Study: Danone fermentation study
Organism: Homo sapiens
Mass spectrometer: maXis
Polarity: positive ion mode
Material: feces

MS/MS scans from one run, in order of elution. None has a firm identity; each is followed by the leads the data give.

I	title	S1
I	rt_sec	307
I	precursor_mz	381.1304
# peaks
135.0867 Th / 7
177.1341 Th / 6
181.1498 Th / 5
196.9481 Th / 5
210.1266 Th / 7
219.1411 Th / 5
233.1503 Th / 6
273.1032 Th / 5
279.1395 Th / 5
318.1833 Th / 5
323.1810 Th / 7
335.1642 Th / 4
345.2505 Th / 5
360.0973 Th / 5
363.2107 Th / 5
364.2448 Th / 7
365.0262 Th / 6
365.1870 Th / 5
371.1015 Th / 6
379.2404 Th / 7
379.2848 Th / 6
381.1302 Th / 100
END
Best ion formula, uncertain: C20H22NaO6+. A better scan would help confirm this.

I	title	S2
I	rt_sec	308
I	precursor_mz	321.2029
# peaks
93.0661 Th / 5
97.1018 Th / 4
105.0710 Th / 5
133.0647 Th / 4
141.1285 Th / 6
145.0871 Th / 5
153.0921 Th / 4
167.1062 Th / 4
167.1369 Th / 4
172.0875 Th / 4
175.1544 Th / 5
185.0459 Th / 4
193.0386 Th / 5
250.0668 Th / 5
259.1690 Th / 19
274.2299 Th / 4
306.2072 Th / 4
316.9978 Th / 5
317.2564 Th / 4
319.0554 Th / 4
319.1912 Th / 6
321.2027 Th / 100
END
Ion formula C17H30NaO4+; adduct and structure open. This ion alone may not settle the call.

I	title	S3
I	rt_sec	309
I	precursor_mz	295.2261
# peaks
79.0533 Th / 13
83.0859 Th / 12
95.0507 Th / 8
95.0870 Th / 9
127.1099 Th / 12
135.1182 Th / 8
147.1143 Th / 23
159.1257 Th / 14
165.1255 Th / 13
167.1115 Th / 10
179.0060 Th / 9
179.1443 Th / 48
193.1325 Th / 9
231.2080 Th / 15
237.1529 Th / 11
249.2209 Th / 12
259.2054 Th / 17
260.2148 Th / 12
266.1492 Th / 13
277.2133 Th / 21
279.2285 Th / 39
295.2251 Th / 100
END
Ion formula C18H31O3+; adduct and structure open.

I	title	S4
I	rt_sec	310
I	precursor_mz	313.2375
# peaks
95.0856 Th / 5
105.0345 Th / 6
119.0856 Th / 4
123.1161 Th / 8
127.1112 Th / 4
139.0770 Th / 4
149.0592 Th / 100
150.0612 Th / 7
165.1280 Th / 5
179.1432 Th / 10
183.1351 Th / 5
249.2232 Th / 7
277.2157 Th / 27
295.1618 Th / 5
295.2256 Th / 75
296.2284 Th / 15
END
Ion C18H33O4+, likely [M+H]+ of C18H32O4; structure open.
Assigned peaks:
295.2256 C18H31O3+ (loss of H2O)
277.2157 C18H29O2+ (loss of 2 H2O)
179.1432 C12H19O+
149.0592 C9H9O2+
127.1112 C8H15O+
123.1161 C9H15+
119.0856 C9H11+
95.0856 C7H11+

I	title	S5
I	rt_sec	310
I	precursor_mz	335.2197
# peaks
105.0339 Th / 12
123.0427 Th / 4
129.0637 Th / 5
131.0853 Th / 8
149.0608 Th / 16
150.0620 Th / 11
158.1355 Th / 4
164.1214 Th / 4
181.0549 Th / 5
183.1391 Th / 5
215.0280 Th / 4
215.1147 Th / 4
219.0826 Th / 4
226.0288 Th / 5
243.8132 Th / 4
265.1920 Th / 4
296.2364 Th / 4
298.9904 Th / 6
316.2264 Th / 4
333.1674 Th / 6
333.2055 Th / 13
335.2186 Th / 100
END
Ion formula C18H32NaO4+; adduct and structure open. A better scan would help confirm this.

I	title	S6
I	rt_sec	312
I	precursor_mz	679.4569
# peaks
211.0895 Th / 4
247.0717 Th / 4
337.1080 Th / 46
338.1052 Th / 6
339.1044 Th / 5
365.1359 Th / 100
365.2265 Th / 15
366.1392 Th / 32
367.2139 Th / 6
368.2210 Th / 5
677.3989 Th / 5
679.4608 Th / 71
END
Best ion formula, uncertain: C33H68NaO12+. This ion alone may not settle the call.

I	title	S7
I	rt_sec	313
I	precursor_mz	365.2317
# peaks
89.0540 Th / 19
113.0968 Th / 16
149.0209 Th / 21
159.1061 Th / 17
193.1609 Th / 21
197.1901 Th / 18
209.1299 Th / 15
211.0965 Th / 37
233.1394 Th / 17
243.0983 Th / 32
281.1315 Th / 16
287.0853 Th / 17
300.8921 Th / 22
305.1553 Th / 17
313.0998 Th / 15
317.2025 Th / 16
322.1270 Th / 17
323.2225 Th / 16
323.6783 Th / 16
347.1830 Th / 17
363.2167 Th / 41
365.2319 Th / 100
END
Best ion formula, uncertain: C21H33O5+.

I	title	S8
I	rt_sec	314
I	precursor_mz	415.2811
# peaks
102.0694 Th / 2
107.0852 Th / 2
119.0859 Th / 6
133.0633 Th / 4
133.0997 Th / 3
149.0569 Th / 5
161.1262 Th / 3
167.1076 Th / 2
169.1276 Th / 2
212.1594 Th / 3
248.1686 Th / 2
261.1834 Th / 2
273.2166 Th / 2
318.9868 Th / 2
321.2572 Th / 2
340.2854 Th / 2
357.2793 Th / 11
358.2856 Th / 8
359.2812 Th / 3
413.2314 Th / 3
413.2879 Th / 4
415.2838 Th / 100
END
Fragments with one fitting formula: 119.0859 C9H11+, 107.0852 C8H11+.

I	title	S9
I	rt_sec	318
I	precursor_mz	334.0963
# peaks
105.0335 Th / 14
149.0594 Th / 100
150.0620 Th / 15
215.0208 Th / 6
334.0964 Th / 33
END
Unassigned.

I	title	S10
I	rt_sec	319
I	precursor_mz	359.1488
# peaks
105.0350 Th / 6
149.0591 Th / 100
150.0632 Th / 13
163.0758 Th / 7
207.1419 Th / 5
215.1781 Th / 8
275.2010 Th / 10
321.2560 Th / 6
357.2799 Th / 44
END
[M+H]+ of C20H22O6; best candidate, uncertain: Triethylene glycol dibenzoate, O=C(OCCOCCOCCOC(=O)c1ccccc1)c1ccccc1. A better scan would help confirm this.
Possible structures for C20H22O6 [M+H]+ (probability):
Triethylene glycol dibenzoate, O=C(OCCOCCOCCOC(=O)c1ccccc1)c1ccccc1 (56%)
other (44%)
Assigned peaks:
163.0758 C10H11O2+
149.0591 C9H9O2+

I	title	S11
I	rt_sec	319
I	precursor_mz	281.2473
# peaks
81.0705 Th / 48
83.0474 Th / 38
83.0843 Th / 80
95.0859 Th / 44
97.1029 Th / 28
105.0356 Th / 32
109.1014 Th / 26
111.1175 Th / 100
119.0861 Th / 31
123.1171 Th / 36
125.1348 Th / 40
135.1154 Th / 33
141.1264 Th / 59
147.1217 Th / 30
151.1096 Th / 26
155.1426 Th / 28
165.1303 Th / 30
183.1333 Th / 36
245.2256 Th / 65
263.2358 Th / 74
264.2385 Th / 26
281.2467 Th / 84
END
Ion formula C18H33O2+; adduct and structure open. A better scan would help confirm this.
Assigned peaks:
281.2467 C18H33O2+ (precursor)
263.2358 C18H31O+ (loss of H2O)
245.2256 C18H29+ (loss of 2 H2O)
155.1426 C10H19O+
141.1264 C9H17O+
135.1154 C10H15+
123.1171 C9H15+
119.0861 C9H11+
111.1175 C8H15+
109.1014 C8H13+
95.0859 C7H11+
83.0843 C6H11+
81.0705 C6H9+

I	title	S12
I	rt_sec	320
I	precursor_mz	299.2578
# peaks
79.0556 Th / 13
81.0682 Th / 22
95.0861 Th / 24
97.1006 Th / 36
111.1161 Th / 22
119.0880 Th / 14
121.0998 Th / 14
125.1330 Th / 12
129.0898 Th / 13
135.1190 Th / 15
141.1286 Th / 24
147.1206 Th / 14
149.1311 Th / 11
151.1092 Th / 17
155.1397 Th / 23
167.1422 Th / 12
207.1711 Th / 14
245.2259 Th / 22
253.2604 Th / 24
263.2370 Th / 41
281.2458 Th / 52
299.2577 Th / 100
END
Ion formula C18H35O3+; adduct and structure open. A better scan would help confirm this.

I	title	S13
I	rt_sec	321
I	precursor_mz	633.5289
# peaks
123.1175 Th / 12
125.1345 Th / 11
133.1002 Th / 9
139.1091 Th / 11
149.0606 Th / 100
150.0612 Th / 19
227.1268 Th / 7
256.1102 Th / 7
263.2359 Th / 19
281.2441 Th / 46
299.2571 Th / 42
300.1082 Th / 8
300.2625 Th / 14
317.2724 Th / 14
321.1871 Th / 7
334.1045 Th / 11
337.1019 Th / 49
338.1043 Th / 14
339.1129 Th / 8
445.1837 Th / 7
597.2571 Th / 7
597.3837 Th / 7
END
Ion formula C36H73O8+; adduct and structure open. A better scan would help confirm this.

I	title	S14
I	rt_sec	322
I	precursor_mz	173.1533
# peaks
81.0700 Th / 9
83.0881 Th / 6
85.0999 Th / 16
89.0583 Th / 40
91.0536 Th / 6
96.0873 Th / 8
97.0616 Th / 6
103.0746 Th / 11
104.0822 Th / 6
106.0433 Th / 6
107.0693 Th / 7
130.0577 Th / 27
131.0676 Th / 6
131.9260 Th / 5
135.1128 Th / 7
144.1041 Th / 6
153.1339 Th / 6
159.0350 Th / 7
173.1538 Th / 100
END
Ion C10H21O2+, likely [M+H]+ of C10H20O2; structure open.

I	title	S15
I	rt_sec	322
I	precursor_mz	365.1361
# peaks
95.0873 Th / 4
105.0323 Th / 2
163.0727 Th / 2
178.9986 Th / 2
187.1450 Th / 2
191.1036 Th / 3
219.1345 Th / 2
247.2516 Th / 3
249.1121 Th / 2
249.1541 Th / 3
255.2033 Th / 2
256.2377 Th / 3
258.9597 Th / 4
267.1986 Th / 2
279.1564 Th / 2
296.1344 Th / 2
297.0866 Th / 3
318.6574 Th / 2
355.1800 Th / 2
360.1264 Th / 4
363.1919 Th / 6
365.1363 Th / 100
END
Best ion formula, uncertain: C20H22NaO5+. A better scan would help confirm this.
